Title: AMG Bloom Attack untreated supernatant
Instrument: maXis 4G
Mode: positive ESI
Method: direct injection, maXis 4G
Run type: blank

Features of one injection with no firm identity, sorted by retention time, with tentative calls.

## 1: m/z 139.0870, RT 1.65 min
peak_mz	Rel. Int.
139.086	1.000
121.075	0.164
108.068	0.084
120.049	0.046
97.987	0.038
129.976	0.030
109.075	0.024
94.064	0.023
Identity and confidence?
Neutral losses: H2O to 121.075. C7H11N2O+; most likely C7H10N2O as [M+H]+. No structure assigned. This scan alone may not settle the call. Confidence 0.87.
Ranked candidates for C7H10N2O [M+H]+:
2-(3-methylpyrazin-2-yl)ethanol, Cc1nccnc1CCO, p=0.27
2-(6-methylpyrazin-2-yl)ethanol, Cc1cncc(CCO)n1, p=0.19
2-(5-methylpyrazin-2-yl)ethanol, Cc1cnc(CCO)cn1, p=0.04
3-(2-methyl-1H-imidazol-5-yl)prop-2-en-1-ol, Cc1ncc(C=CCO)[nH]1, p=0.03
other, p=0.47

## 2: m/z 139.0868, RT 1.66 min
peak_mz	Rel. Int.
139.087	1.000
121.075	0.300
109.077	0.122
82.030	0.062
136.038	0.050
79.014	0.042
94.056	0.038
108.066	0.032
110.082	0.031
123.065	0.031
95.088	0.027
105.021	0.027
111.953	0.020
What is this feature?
Neutral losses: CH2O to 109.077. Composition C7H11N2O+; not identified further. This scan alone may not settle the call.

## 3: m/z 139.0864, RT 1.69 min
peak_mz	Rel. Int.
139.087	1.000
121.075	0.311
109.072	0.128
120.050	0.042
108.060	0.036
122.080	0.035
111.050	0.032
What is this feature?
Neutral losses: H2O to 121.075. Tentative composition C7H11N2O+. This scan alone may not settle the call.

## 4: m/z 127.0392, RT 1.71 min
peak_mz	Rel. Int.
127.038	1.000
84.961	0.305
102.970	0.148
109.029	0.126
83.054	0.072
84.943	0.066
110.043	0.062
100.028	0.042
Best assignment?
Neutral losses: H2O to 109.029. Tentative composition C6H7O3+.

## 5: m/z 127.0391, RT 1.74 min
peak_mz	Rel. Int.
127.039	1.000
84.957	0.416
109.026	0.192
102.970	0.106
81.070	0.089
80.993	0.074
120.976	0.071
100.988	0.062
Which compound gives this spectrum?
Likely inorganic or metal-containing ion. Confidence 0.80.

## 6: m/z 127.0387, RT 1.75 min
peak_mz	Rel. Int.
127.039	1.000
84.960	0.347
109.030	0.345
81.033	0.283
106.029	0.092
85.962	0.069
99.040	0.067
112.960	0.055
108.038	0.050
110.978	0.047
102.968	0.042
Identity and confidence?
Neutral losses: CH2O2 to 81.033. Tentative composition C6H7O3+. This scan alone may not settle the call.

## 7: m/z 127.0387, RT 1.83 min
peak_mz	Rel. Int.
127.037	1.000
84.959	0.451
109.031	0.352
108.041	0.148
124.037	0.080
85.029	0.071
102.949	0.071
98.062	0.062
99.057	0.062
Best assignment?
Neutral losses: C2H2O to 85.029. Fragments with one fitting formula: 85.029 C4H5O2+. No confident formula. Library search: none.

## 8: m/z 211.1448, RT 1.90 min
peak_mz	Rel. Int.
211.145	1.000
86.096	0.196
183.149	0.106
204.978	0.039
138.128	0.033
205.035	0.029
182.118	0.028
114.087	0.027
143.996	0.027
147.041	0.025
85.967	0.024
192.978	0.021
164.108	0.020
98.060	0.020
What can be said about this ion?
Neutral losses: CO to 183.149. Main product ions: 183.149 C10H19N2O+, 86.096 C5H12N+. C11H19N2O2+; most likely C11H18N2O2 as [M+H]+. No structure assigned. Likely class: Carboxylic acids and derivatives. Confidence 0.73.
Ranked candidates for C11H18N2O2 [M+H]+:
Cyclo(proline-leucine), CC(C)CC1NC(=O)C2CCCN2C1=O, p=0.09
CCCCC1NC(=O)C2CCCN2C1=O, p=0.03
other, p=0.88

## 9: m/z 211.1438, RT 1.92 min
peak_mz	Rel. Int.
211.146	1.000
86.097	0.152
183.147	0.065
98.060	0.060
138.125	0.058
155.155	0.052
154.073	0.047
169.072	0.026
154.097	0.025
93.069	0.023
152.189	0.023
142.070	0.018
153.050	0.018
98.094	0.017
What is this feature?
Neutral losses: CO to 183.147. Fragment formulas: 155.155 C9H19N2+, 98.060 C5H8NO+, 86.097 C5H12N+. [M+H]+ of C11H18N2O2; a weak lead is Cyclo(proline-leucine), CC(C)CC1NC(=O)C2CCCN2C1=O or something close to it.

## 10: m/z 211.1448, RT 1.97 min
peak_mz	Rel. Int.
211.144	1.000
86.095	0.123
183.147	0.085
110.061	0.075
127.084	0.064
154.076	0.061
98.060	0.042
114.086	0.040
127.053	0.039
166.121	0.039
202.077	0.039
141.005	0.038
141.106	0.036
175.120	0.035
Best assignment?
Composition C11H19N2O2+; not identified further.

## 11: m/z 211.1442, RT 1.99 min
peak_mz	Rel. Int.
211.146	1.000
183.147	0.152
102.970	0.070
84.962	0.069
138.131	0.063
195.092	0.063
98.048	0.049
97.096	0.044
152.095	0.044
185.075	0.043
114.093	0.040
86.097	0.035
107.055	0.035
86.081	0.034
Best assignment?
Tentative composition C11H19N2O2+.

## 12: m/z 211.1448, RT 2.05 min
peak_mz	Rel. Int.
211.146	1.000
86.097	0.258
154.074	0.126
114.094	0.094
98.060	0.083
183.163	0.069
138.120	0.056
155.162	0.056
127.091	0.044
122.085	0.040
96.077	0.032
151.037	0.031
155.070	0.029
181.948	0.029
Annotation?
Assigned ions: 98.060 C5H8NO+, 86.097 C5H12N+. C11H19N2O2+; most likely C11H18N2O2 as [M+H]+. No structure assigned.

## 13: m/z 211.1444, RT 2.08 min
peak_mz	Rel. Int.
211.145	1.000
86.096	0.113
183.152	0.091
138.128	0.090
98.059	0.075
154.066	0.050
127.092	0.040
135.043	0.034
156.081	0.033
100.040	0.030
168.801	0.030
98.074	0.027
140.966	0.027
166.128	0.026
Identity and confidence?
Fragments: 138.128 C9H16N+, 86.096 C5H12N+. [M+H]+ of C11H18N2O2; a weak lead is Cyclo(proline-leucine), CC(C)CC1NC(=O)C2CCCN2C1=O or something close to it.

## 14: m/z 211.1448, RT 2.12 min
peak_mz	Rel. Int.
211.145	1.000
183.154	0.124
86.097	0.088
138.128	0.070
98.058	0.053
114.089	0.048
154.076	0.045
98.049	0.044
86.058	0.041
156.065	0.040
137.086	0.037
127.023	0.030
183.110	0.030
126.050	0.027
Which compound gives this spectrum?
Peaks explained: 138.128 C9H16N+, 86.097 C5H12N+. Composition C11H19N2O2+; not identified further.

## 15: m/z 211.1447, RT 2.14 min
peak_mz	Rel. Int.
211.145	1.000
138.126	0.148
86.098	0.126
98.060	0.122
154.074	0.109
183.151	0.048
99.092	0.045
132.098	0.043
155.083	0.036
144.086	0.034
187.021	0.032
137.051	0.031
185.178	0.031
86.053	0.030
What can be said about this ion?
Neutral losses: CO to 183.151, C4H8 to 155.083. Composition C11H19N2O2+; not identified further.

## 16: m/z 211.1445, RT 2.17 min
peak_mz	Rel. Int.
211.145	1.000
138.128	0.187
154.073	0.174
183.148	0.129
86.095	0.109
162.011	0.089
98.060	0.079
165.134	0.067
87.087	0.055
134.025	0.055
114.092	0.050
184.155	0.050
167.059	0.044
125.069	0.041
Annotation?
Assigned ions: 138.128 C9H16N+, 114.092 C6H12NO+, 98.060 C5H8NO+. [M+H]+ of C11H18N2O2; a weak lead is Cyclo(proline-leucine), CC(C)CC1NC(=O)C2CCCN2C1=O or something close to it.

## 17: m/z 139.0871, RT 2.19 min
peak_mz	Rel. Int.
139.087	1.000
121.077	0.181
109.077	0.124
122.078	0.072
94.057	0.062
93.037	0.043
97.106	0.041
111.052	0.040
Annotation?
Neutral losses: H2O to 121.077, CH2O to 109.077. Composition C7H11N2O+; not identified further. This scan alone may not settle the call.

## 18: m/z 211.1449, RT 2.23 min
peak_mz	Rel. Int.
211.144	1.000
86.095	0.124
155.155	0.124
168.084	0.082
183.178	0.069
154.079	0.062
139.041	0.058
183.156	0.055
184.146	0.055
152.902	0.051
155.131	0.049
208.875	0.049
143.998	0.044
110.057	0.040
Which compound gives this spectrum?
C11H19N2O2+; most likely C11H18N2O2 as [M+H]+. No structure assigned.

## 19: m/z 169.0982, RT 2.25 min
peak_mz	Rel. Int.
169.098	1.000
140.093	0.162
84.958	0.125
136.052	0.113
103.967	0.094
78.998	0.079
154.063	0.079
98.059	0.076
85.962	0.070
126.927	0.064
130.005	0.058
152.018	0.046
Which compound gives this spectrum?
Tentative composition C8H13N2O2+. May be an in-source fragment.

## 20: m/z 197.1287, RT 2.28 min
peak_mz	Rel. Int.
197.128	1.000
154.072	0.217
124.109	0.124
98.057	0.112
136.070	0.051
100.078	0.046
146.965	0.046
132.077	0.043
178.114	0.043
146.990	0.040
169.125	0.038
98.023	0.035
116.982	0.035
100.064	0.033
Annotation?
Tentative composition C10H17N2O2+.

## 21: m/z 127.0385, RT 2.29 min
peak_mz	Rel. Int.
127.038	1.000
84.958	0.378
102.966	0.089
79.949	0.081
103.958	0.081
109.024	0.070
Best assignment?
Tentative composition C6H7O3+. This scan alone may not settle the call.

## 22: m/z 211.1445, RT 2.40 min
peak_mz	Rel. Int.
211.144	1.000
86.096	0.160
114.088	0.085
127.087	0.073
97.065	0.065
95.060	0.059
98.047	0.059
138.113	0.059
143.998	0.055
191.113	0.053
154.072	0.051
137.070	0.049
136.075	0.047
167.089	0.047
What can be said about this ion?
Assigned ions: 127.087 C6H11N2O+, 97.065 C6H9O+, 95.060 C5H7N2+, 86.096 C5H12N+. [M+H]+ of C11H18N2O2; a weak lead is Cyclo(proline-leucine), CC(C)CC1NC(=O)C2CCCN2C1=O or something close to it.

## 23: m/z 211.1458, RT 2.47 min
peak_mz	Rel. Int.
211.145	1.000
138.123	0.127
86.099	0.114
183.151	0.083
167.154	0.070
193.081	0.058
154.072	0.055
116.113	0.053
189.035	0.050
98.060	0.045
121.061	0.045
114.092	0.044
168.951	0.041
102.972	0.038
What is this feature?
Neutral losses: CO to 183.151, CO2 to 167.154. Main product ions: 167.154 C10H19N2+, 114.092 C6H12NO+, 98.060 C5H8NO+. Tentative composition C11H19N2O2+.

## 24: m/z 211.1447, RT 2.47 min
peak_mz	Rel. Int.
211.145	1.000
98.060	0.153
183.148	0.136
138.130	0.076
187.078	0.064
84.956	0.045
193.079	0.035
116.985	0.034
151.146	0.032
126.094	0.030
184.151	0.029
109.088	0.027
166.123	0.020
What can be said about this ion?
Neutral losses: CO to 183.148, CH3NO to 166.123. Fragment formulas: 183.148 C10H19N2O+, 166.123 C10H16NO+, 98.060 C5H8NO+. C11H19N2O2+; most likely C11H18N2O2 as [M+H]+. No structure assigned.

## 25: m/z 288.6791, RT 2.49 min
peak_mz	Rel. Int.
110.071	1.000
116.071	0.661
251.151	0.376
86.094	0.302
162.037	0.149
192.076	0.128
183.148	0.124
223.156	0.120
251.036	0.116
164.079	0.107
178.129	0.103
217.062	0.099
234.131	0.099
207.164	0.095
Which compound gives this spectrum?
No confident formula. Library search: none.

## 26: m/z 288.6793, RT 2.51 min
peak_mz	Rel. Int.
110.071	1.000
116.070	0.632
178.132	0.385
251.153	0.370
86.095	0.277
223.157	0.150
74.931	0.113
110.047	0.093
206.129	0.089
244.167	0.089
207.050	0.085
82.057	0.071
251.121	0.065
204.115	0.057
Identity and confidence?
No confident formula. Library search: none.

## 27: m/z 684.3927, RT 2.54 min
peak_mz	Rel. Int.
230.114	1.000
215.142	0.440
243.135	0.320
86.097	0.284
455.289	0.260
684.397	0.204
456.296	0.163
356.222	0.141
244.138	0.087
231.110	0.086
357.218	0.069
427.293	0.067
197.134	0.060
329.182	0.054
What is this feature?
Main product ions: 356.222 C22H30NO3+, 86.097 C5H12N+. C31H54N7O10+; most likely C31H53N7O10 as [M+H]+. No structure assigned. Likely class: Carboxylic acids and derivatives. Confidence 0.89.

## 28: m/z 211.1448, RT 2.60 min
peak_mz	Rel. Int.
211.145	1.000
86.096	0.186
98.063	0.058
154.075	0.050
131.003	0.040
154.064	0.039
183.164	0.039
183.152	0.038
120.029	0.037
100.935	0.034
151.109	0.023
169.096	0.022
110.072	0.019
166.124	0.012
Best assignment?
C11H19N2O2+; most likely C11H18N2O2 as [M+H]+. No structure assigned.

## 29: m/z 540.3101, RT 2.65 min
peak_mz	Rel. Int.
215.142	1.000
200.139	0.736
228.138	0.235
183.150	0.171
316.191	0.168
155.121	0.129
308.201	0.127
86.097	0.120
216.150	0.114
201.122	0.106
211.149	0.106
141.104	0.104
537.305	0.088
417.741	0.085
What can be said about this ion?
Fragments with one fitting formula: 86.097 C5H12N+. No confident formula. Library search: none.
